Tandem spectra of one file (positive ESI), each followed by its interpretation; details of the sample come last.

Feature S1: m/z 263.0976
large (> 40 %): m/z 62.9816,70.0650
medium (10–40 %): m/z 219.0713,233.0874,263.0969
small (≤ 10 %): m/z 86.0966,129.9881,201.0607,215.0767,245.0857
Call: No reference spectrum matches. Formula: undetermined. Precursor loses CH2O to 233.0874. Small ions: 70.0650 C4H8N+. RT = 8.5 min Energy setting: 50.

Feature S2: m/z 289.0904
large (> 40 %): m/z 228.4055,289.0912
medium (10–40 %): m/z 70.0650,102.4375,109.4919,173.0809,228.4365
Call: Ion formula C11H14N4NaO4+; adduct and structure open. This ion alone may not settle the call. Some main peaks are unassigned, so the spectrum may be mixed. RT = 8.5 min Energy setting: 50.

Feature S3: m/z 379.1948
large (> 40 %): m/z 132.9873 [C2HN2O5+],151.0842 [C6H12N2NaO+],251.1000 [C10H16N2NaO4+],379.1940 [C16H28N4NaO5+ precursor]
medium (10–40 %): m/z 62.9818,154.9694 [C2N2NaO5+],169.0950 [C6H14N2NaO2+],212.0181,293.0627
Call: Ion formula probably C16H28N4NaO5+. Confidence 0.54. RT = 8.5 min Energy setting: 50.
Possible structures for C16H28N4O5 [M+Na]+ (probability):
  PyroGlu-Val-Lys, CC(C)C(NC(=O)C1CCC(=O)N1)C(=O)NC(CCCCN)C(=O)O: 0.21
  something else: 0.79

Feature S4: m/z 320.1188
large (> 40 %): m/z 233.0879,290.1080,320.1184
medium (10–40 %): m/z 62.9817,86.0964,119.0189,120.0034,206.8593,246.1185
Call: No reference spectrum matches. Formula: undetermined. Precursor loses CH2O to 290.1080, C2H2O3 to 246.1185. Small ions: 86.0964 C5H12N+. RT = 8.5 min Energy setting: 50.

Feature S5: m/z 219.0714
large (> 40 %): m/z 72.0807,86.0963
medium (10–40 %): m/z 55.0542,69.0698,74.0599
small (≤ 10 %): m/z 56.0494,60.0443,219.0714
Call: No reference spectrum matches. Formula: undetermined. Small ions: 60.0443 C2H6NO+. The spectrum may be mixed. RT = 8.5 min Energy setting: 50.

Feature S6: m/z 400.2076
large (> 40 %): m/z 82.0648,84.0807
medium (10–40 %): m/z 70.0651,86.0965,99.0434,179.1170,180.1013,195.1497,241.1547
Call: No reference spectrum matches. Ranked ion formulas (unconfirmed): C18H30N3O7+, score 0.65. If right, neutral C18H29N3O7, [M+H]+. Assuming C18H30N3O7+: peaks explained: 241.1547 C12H21N2O3+, 195.1497 C11H19N2O+, 180.1013 C10H14NO2+, 179.1170 C10H15N2O+, 99.0434 C5H7O2+, 86.0965 C5H12N+, 84.0807 C5H10N+, 82.0648 C5H8N+, 70.0651 C4H8N+. RT = 8.6 min Energy setting: 50.

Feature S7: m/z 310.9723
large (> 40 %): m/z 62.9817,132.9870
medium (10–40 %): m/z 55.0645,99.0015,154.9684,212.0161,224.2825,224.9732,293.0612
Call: Likely inorganic or metal-containing ion. Confidence 0.80. RT = 8.6 min Energy setting: 50.

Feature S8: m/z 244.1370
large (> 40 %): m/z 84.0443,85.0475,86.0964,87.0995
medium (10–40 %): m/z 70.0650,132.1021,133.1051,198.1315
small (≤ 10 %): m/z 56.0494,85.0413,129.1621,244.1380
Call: Ion formula C11H19N2O4+; adduct and structure open. What was isolated is the M+1 isotope of that ion. Confidence 0.96. RT = 8.6 min Energy setting: 50.

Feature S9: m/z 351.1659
large (> 40 %): m/z 120.0806 [C8H10N+],130.0497 [C5H8NO3+]
medium (10–40 %): m/z 84.0444 [C4H6NO+],147.0767 [C5H11N2O3+],177.1025 [C10H13N2O+]
small (≤ 10 %): m/z 77.0409,82.9387,123.1294,315.8833,326.9896
Call: [M+H]+ of C16H22N4O5; probably Gly-Phe-Gln, NCC(=O)NC(Cc1ccccc1)C(=O)NC(CCC(N)=O)C(=O)O or a near isomer. Class: Carboxylic acids and derivatives. Confidence 0.73. RT = 8.6 min Energy setting: 50.
Possible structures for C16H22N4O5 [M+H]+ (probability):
  Gly-Phe-Gln, NCC(=O)NC(Cc1ccccc1)C(=O)NC(CCC(N)=O)C(=O)O: 0.73
  something else: 0.27

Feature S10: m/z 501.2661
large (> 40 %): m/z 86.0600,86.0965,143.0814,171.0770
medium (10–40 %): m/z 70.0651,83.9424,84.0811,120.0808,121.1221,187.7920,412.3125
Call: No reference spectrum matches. Formula: undetermined. Small ions: 143.0814 C6H11N2O2+, 120.0808 C8H10N+, 86.0965 C5H12N+, 86.0600 C4H8NO+, 84.0811 C5H10N+, 70.0651 C4H8N+. RT = 8.6 min Energy setting: 50.

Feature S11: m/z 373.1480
large (> 40 %): m/z 84.0808 [C5H10N+],86.0964 [C5H12N+],129.1025 [C6H13N2O+],245.0898 [C11H14N2NaO3+],328.1273 [C15H19N3NaO4+ (loss of CH3NO)]
medium (10–40 %): m/z 50.0567,80.9582,130.0864 [C6H12NO2+],147.1128 [C6H15N2O2+],151.0481 [C5H8N2NaO2+],152.0316 [C5H7NNaO3+],169.0573,339.1467
Call: Ion formula probably C16H22N4NaO5+. Confidence 0.51. RT = 8.6 min Energy setting: 50.

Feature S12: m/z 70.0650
large (> 40 %): m/z 70.0650 [C4H8N+ precursor]
small (≤ 10 %): m/z 41.0385 [C3H5+ (loss of CH3N)],43.0541 [C3H7+ (loss of HCN)],68.0494
Call: Ion formula C4H8N+; adduct and structure open. Confidence 0.99. RT = 8.6 min Energy setting: 50.

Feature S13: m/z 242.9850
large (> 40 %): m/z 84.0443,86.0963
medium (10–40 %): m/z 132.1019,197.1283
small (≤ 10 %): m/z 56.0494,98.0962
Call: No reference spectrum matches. Formula: undetermined. The spectrum may be mixed. RT = 8.6 min Energy setting: 50.

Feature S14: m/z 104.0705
large (> 40 %): m/z 56.0494 [C3H6N+ (loss of CH4O2)],61.0105
medium (10–40 %): m/z 58.0652 [C3H8N+ (loss of CH2O2)],87.0441 [C4H7O2+ (loss of NH3)]
small (≤ 10 %): m/z 45.0335 [C2H5O+ (loss of C2H5NO)],69.0336 [C4H5O+ (loss of H2O + NH3)],74.0600 [C3H8NO+ (loss of CH2O)],86.0604 [C4H8NO+ (loss of H2O)],104.0709 [C4H10NO2+ precursor]
Call: Ion C4H10NO2+, likely [M+H]+ of C4H9NO2; structure open. Confidence 0.86. RT = 8.6 min Energy setting: 50.
Possible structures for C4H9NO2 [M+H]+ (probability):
  (3-aminooxetan-3-yl)methanol, NC1(CO)COC1: 0.11
  something else: 0.89

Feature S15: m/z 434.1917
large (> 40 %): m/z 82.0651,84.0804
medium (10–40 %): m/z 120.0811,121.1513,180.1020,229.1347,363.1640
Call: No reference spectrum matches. Formula: undetermined. Small ions: 120.0811 C8H10N+, 84.0804 C5H10N+, 82.0651 C5H8N+. RT = 8.6 min Energy setting: 50.

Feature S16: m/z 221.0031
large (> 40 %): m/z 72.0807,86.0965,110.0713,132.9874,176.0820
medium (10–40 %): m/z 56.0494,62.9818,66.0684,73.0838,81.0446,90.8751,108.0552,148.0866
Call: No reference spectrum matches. Formula: undetermined. RT = 8.6 min Energy setting: 50.

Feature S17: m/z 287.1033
large (> 40 %): m/z 188.0362,223.1059 [C9H16N2NaO3+ (loss of CH4OS)],287.1038 [C10H20N2NaO4S+ precursor]
Call: Ion C10H20N2NaO4S+, likely [M+Na]+ of C10H20N2O4S; structure open. Class: Carboxylic acids and derivatives. This scan alone may not settle the call. Confidence 0.79. RT = 8.6 min Energy setting: 50.
Possible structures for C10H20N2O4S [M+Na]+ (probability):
  CC(C)C(N)C(=O)NC(CC[S+](C)[O-])C(=O)O: 0.22
  CC(C)C(NC(=O)C(N)CCS(C)=O)C(=O)O (in silico): 0.05
  something else: 0.73

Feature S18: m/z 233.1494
large (> 40 %): m/z 74.0600 [C3H8NO+],86.0964 [C5H12N+]
medium (10–40 %): m/z 56.0496 [C3H6N+],132.1023 [C6H14NO2+]
small (≤ 10 %): m/z 102.9493
Call: Ion C10H21N2O4+, likely [M+H]+ of C10H20N2O4; structure open. Class: Carboxylic acids and derivatives. Confidence 0.97. RT = 8.6 min Energy setting: 50.
Possible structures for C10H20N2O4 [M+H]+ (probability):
  Threonylleucine, CC(C)CC(NC(=O)C(N)C(C)O)C(=O)O: 0.30
  Thr-Ile, CCC(C)C(NC(=O)C(N)C(C)O)C(=O)O: 0.10
  something else: 0.60

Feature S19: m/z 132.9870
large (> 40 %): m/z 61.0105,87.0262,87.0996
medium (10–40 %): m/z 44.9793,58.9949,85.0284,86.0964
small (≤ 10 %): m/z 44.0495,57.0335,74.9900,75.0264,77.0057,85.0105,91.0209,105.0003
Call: Likely aluminium adduct ion: AlC3H5NOCl+. Confidence 0.56. The spectrum may be mixed. RT = 8.6 min Energy setting: 50.

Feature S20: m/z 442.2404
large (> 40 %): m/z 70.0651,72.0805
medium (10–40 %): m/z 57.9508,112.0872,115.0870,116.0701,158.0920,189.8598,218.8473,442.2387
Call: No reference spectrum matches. Ranked ion formulas (unconfirmed): C17H36N3O10+, score 0.25. Small ions: 158.0920 C6H12N3O2+, 116.0701 C5H10NO2+, 115.0870 C5H11N2O+, 112.0872 C5H10N3+, 72.0805 C4H10N+, 70.0651 C4H8N+. RT = 8.6 min Energy setting: 50.

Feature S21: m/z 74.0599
large (> 40 %): m/z 56.0494 [C3H6N+ (loss of H2O)],57.0335 [C3H5O+ (loss of NH3)],74.0600 [C3H8NO+ precursor]
small (≤ 10 %): m/z 45.0802,61.0076,63.1372
Call: Ion formula C3H8NO+; adduct and structure open. Possibly formed in the source. Confidence 1.00. RT = 8.6 min Energy setting: 50.

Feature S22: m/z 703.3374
large (> 40 %): m/z 703.3354 [C30H48N8NaO10+ precursor]
medium (10–40 %): m/z 390.1742,600.3097 [C27H43N7NaO7+]
small (≤ 10 %): m/z 143.1138,153.8099,472.2549,533.2305 [C19H33N8O10+],549.1281,575.2729 [C29H35N8O5+]
Call: Ion C30H48N8NaO10+, likely [M+Na]+ of C30H48N8O10; structure open. This scan alone may not settle the call. Confidence 0.79. RT = 8.6 min Energy setting: 50.

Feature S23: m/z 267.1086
large (> 40 %): m/z 110.0712 [C5H8N3+]
medium (10–40 %): m/z 84.0443 [C4H6NO+],176.0818 [C9H10N3O+ (loss of C2H5NO3)],221.1030 [C10H13N4O2+ (loss of CH2O2)],249.0982 [C11H13N4O3+ (loss of H2O)],267.1088 [C11H15N4O4+ precursor]
small (≤ 10 %): m/z 81.0446 [C4H5N2+],82.0524,83.0603 [C4H7N2+],93.0447 [C5H5N2+],148.0870 [C8H10N3+],166.0609 [C7H8N3O2+],194.0929 [C9H12N3O2+ (loss of C2H3NO2)],204.0766 [C10H10N3O2+ (loss of CH5NO2)],239.1145 [C10H15N4O3+ (loss of CO)]
Call: [M+H]+ of C11H14N4O4; a weak lead is O=C1CCC(C(=O)NC(Cc2cnc[nH]2)C(=O)O)N1 or something close to it. Class: Carboxylic acids and derivatives. Confidence 0.52. RT = 8.6 min Energy setting: 50.
Possible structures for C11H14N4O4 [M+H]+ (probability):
  O=C1CCC(C(=O)NC(Cc2cnc[nH]2)C(=O)O)N1: 0.36
  something else: 0.64

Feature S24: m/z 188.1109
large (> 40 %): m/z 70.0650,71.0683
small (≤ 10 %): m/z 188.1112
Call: Ion C8H15N2O3+, likely [M+H]+ of C8H14N2O3; structure open. Class: Carboxylic acids and derivatives. What was isolated is the M+1 isotope of that ion. Confidence 0.76. RT = 8.6 min Energy setting: 50.

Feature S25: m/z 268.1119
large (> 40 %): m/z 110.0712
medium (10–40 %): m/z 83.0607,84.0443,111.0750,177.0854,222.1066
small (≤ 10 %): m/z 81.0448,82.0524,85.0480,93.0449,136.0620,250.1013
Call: [M+H]+ of C11H14N4O4; a weak lead is O=C1CCC(C(=O)NC(Cc2cnc[nH]2)C(=O)O)N1 or something close to it. Class: Carboxylic acids and derivatives. What was isolated is the M+1 isotope of that ion. Confidence 0.57. The spectrum may be mixed. RT = 8.7 min Energy setting: 50.

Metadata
Species: Escherichia coli
Acquired on: Thermo Orbitrap Exploris 240
Sample metadata: material: culture supernatant; dose: 4x MIC; strain: clinical isolate; time: 0 h
Project: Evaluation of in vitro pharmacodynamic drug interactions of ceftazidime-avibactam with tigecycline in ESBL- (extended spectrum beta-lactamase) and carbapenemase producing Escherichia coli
